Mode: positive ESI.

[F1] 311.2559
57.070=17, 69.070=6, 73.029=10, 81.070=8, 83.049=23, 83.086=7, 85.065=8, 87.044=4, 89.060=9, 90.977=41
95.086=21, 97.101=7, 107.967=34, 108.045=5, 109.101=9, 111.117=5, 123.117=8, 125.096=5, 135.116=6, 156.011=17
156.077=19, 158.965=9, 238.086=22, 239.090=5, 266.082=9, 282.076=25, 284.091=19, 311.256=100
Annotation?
Best ion formula, uncertain: C19H35O3+. A better scan would help confirm this. It comes off at 288 s.

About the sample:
Source: Homo sapiens
Acquired on: Q Exactive
Study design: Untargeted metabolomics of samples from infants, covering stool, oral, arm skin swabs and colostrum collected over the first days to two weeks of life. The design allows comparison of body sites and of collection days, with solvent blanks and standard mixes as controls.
Run details: method: C18 reverse phase, positive ESI, Q Exactive; extract: ethanol-water (9:1); run type: standard
Repository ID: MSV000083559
